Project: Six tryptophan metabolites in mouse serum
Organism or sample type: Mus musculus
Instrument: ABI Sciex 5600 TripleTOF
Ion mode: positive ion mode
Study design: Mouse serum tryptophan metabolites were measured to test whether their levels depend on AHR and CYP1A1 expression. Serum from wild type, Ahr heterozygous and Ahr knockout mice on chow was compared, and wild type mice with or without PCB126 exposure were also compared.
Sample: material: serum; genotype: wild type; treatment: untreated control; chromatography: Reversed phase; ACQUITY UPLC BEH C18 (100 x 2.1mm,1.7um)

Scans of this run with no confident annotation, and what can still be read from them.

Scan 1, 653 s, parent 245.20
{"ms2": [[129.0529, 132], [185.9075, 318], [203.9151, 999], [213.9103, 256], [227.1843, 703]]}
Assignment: Likely inorganic or metal-containing ion. A better scan would help confirm this. Estimated probability 0.78.

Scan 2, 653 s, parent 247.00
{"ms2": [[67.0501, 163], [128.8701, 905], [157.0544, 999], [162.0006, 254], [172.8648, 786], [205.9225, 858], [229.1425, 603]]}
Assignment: Likely inorganic or metal-containing ion. A better scan would help confirm this. Estimated probability 0.78.

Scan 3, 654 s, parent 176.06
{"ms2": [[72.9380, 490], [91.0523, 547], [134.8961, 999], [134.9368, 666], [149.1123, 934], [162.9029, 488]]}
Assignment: Likely inorganic or metal-containing ion. A better scan would help confirm this. Estimated probability 0.78.

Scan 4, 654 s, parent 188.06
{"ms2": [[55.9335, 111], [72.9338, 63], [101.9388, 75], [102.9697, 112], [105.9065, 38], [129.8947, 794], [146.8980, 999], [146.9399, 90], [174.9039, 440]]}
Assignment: Likely inorganic or metal-containing ion. Estimated probability 0.80.

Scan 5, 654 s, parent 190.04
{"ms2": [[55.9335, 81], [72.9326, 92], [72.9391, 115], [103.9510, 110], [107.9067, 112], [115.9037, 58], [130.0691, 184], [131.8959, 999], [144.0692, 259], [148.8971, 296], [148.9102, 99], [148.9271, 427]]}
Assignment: Likely inorganic or metal-containing ion. Estimated probability 0.80.

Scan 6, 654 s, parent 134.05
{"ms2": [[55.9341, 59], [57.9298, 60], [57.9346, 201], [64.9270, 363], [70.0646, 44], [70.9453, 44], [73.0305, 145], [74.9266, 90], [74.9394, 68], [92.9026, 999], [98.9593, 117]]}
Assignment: Likely inorganic or metal-containing ion. Estimated probability 0.80.

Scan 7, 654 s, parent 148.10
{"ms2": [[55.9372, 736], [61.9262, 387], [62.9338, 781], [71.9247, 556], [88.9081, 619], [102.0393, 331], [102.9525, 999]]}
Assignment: Likely inorganic or metal-containing ion. A better scan would help confirm this. Estimated probability 0.78.

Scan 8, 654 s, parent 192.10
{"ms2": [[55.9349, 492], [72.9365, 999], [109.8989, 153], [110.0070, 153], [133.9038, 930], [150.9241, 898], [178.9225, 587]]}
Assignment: Likely inorganic or metal-containing ion. Estimated probability 0.80.

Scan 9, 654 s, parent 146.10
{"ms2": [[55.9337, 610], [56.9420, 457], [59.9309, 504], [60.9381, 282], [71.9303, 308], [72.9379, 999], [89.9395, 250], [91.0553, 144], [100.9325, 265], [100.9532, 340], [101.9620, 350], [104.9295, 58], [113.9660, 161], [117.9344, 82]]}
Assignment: Likely inorganic or metal-containing ion. Estimated probability 0.80.

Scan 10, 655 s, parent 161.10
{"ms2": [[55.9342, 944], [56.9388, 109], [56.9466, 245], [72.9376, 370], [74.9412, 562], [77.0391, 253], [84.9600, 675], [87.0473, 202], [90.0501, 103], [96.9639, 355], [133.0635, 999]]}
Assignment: Likely inorganic or metal-containing ion. A better scan would help confirm this. Estimated probability 0.78.

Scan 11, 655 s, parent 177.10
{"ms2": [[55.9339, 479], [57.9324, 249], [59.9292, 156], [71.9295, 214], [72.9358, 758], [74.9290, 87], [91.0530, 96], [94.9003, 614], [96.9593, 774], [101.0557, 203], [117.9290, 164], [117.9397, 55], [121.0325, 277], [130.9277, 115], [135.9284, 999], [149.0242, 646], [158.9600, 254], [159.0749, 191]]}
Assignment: Likely inorganic or metal-containing ion. A better scan would help confirm this. Estimated probability 0.78.

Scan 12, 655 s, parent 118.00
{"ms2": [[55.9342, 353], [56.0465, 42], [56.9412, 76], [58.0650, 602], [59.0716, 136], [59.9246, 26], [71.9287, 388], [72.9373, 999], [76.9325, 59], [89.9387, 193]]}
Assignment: Likely inorganic or metal-containing ion. Estimated probability 0.80.

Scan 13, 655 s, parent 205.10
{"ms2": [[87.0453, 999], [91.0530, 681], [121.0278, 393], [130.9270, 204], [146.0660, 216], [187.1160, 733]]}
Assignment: Likely inorganic or metal-containing ion. A better scan would help confirm this. Estimated probability 0.78.

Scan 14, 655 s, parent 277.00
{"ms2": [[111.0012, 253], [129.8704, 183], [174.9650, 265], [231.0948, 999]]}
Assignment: Likely inorganic or metal-containing ion. A better scan would help confirm this. Estimated probability 0.78.

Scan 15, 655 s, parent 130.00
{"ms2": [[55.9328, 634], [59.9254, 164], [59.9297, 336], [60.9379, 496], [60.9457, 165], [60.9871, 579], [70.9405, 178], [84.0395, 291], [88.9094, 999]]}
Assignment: Likely inorganic or metal-containing ion. A better scan would help confirm this. Estimated probability 0.78.

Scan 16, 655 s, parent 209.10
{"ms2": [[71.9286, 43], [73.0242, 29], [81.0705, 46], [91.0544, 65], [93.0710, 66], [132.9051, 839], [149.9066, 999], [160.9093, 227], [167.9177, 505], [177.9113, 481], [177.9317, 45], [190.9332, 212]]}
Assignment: Likely inorganic or metal-containing ion. Estimated probability 0.80.

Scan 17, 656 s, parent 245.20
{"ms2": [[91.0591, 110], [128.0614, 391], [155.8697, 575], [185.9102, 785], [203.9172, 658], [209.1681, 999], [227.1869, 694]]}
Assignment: Likely inorganic or metal-containing ion. A better scan would help confirm this. Estimated probability 0.78.

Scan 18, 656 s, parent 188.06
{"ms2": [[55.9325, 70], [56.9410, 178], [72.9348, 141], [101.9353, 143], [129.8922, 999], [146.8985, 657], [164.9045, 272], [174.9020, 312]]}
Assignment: Likely inorganic or metal-containing ion. Estimated probability 0.80.

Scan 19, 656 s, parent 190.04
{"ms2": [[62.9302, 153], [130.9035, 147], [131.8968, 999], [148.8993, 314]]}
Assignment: Likely inorganic or metal-containing ion. A better scan would help confirm this. Estimated probability 0.78.
